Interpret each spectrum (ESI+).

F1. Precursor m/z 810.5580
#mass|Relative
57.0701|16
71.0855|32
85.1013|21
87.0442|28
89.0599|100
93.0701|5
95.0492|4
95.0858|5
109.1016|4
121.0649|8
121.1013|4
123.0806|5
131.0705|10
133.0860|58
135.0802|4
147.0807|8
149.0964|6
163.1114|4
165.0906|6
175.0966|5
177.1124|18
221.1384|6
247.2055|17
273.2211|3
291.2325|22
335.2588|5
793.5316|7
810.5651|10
Tentatively CCCCCCCCCc1ccc(OCCOCCOCCOCCOCCOCCOCCOCCOCCOCCOCCOCCOCCO)cc1 or a related isomer (C41H76O14, [M+NH4]+). Confidence 0.52. Observed at 587 s.
Peaks:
57.0701: C4H9+
71.0855: C5H11+
85.1013: C6H13+
87.0442: C4H7O2+
89.0599: C4H9O2+
93.0701: C7H9+
95.0858: C7H11+
121.0649: C8H9O+
131.0705: C6H11O3+
133.0860: C6H13O3+
147.0807: C10H11O+
149.0964: C10H13O+
165.0906: C10H13O2+
175.0966: C8H15O4+
177.1124: C8H17O4+
221.1384: C10H21O5+
247.2055: C17H27O+
291.2325: C19H31O2+
335.2588: C21H35O3+
793.5316: C41H77O14+ (loss of NH3)
810.5651: precursor
Ranked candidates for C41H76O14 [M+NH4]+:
23% CCCCCCCCCc1ccc(OCCOCCOCCOCCOCCOCCOCCOCCOCCOCCOCCOCCOCCO)cc1
5% CCCCCCC(C)(C)c1ccc(OCCOCCOCCOCCOCCOCCOCCOCCOCCOCCOCCOCCOCCO)cc1
5% CCC(C)CCC(CC)c1ccc(OCCOCCOCCOCCOCCOCCOCCOCCOCCOCCOCCOCCOCCO)cc1
3% CCCCCC(C)(CC)c1ccc(OCCOCCOCCOCCOCCOCCOCCOCCOCCOCCOCCOCCOCCO)cc1
64% other

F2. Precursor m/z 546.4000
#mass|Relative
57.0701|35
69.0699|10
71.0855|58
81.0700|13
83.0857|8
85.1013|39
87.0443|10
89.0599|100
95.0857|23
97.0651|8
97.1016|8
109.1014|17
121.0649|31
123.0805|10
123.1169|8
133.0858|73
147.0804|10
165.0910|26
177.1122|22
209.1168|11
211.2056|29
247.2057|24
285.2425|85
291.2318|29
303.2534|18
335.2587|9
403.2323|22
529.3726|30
Tentatively CCCCCCCCCc1ccc(OCCOCCOCCOCCOCCOCCOCCO)cc1 (C29H52O8, [M+NH4]+). Confidence 0.58. Observed at 593 s.
Peaks:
57.0701: C4H9+
69.0699: C5H9+
71.0855: C5H11+
81.0700: C6H9+
83.0857: C6H11+
85.1013: C6H13+
87.0443: C4H7O2+
95.0857: C7H11+
97.0651: C6H9O+
97.1016: C7H13+
109.1014: C8H13+
121.0649: C8H9O+
123.1169: C9H15+
147.0804: C10H11O+
165.0910: C10H13O2+
209.1168: C12H17O3+
211.2056: C14H27O+
247.2057: C17H27O+
285.2425: C17H33O3+
291.2318: C19H31O2+
303.2534: C17H35O4+
403.2323: C20H35O8+
529.3726: C29H53O8+ (loss of NH3)
Ranked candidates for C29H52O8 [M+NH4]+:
58% CCCCCCCCCc1ccc(OCCOCCOCCOCCOCCOCCOCCO)cc1
9% CCCCCCC(C)(C)c1ccc(OCCOCCOCCOCCOCCOCCOCCO)cc1
8% CCCCCCCCCc1ccccc1OCCOCCOCCOCCOCCOCCOCCO
3% CCC(C)CCC(CC)c1ccc(OCCOCCOCCOCCOCCOCCOCCO)cc1
22% other

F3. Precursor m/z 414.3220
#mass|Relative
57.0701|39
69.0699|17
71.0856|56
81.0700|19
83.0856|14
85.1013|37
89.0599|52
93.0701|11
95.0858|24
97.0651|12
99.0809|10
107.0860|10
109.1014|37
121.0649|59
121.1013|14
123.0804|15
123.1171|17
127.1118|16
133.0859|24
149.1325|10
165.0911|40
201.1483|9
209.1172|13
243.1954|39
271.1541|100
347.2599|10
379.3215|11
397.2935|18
Ion formula C23H44NO5+; adduct and structure open. A better scan would help confirm this. Confidence 0.95. Observed at 596 s.
Peaks:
57.0701: C4H9+
69.0699: C5H9+
71.0856: C5H11+
81.0700: C6H9+
83.0856: C6H11+
85.1013: C6H13+
93.0701: C7H9+
95.0858: C7H11+
97.0651: C6H9O+
99.0809: C6H11O+
107.0860: C8H11+
109.1014: C8H13+
121.0649: C8H9O+
123.1171: C9H15+
127.1118: C8H15O+
149.1325: C11H17+
165.0911: C10H13O2+
201.1483: C11H21O3+
209.1172: C12H17O3+
243.1954: C14H27O3+
271.1541: C14H23O5+
347.2599: C22H35O3+ (loss of CH9NO2)
397.2935: C23H41O5+ (loss of NH3)

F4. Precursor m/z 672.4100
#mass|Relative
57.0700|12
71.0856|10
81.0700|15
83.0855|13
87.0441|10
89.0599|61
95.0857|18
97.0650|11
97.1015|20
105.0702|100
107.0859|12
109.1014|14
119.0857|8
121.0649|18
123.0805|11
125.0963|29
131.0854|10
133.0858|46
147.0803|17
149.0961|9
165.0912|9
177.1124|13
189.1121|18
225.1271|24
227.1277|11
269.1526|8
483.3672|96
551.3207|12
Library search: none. Candidate ion formulas, none certain: C38H58NO9+ 0.32; C31H63NO12P+ 0.24. By mass alone: 131.0854 C10H11+, 125.0963 C8H13O+, 121.0649 C8H9O+, 119.0857 C9H11+, 109.1014 C8H13+, 107.0859 C8H11+, 105.0702 C8H9+, 97.1015 C7H13+, 97.0650 C6H9O+, 95.0857 C7H11+, 89.0599 C4H9O2+, 87.0441 C4H7O2+, 83.0855 C6H11+, 81.0700 C6H9+, 71.0856 C5H11+, 57.0700 C4H9+. Often a marker: 89.0599 (polyethylene glycol unit); isomers are possible. Observed at 573 s.

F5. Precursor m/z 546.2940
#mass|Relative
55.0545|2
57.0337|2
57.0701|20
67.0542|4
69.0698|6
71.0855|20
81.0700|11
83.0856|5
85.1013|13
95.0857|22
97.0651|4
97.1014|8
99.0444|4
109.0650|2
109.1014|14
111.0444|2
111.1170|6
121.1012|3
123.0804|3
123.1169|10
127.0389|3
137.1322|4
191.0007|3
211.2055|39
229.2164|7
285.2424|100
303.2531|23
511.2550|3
A weak lead: SQMG 14:0, C23H44O11S, [M+NH4]+. Confidence 0.51. Observed at 576 s.
Peaks:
57.0701: C4H9+
67.0542: C5H7+
69.0698: C5H9+
71.0855: C5H11+
81.0700: C6H9+
83.0856: C6H11+
85.1013: C6H13+
95.0857: C7H11+
97.1014: C7H13+
99.0444: C5H7O2+
109.1014: C8H13+
111.1170: C8H15+
123.1169: C9H15+
137.1322: C10H17+
211.2055: C14H27O+
229.2164: C14H29O2+
285.2424: C17H33O3+
303.2531: C17H35O4+

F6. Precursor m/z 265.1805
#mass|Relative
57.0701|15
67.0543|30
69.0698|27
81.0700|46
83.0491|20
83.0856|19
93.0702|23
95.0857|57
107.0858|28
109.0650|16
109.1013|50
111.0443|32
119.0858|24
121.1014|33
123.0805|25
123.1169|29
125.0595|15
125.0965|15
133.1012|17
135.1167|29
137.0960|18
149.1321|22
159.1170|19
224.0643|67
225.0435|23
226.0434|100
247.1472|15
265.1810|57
Ion formula probably C16H25O3+. Confidence 0.86. Observed at 577 s.
Peaks:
57.0701: C4H9+
67.0543: C5H7+
69.0698: C5H9+
81.0700: C6H9+
83.0491: C5H7O+
83.0856: C6H11+
93.0702: C7H9+
95.0857: C7H11+
107.0858: C8H11+
109.0650: C7H9O+
109.1013: C8H13+
111.0443: C6H7O2+
119.0858: C9H11+
123.1169: C9H15+
125.0595: C7H9O2+
125.0965: C8H13O+
133.1012: C10H13+
135.1167: C10H15+
137.0960: C9H13O+
149.1321: C11H17+
159.1170: C12H15+
265.1810: precursor

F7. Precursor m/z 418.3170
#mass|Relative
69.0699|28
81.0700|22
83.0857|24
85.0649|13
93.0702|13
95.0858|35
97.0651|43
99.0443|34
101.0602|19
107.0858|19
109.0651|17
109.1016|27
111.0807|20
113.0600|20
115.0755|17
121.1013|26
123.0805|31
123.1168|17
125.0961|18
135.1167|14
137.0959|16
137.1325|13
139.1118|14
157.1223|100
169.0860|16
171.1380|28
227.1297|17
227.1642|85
C22H44NO6+; most likely C22H40O6 as [M+NH4]+. No structure assigned. Confidence 0.87. Observed at 597 s.
Peaks:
69.0699: C5H9+
81.0700: C6H9+
83.0857: C6H11+
85.0649: C5H9O+
93.0702: C7H9+
95.0858: C7H11+
97.0651: C6H9O+
99.0443: C5H7O2+
101.0602: C5H9O2+
107.0858: C8H11+
109.0651: C7H9O+
109.1016: C8H13+
111.0807: C7H11O+
113.0600: C6H9O2+
115.0755: C6H11O2+
123.1168: C9H15+
125.0961: C8H13O+
135.1167: C10H15+
137.0959: C9H13O+
137.1325: C10H17+
139.1118: C9H15O+
157.1223: C9H17O2+
169.0860: C9H13O3+
171.1380: C10H19O2+
227.1642: C13H23O3+

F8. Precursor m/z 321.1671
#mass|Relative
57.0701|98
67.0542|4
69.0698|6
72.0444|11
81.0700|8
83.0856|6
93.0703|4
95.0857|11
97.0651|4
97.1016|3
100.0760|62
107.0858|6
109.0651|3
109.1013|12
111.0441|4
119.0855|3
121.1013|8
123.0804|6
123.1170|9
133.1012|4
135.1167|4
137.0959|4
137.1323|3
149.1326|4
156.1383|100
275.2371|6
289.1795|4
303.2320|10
Ion formula probably C16H26NaO5+. This spectrum alone may not be enough to confirm it. Some main peaks are unassigned, so the spectrum may be mixed. Observed at 586 s.

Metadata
Source given for the study: environmental samples
MS platform: Q Exactive
Preparation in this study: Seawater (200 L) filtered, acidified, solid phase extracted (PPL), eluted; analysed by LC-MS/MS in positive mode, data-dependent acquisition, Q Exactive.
Sample metadata: method: positive mode, MS2 DDA, Q Exactive; setting: pier surface seawater; extract: solid phase extraction (PPL); material: surface seawater dissolved organic matter
Project: DOM Inter-Lab LC-MS/MS study - SIO DOM sample
Accession: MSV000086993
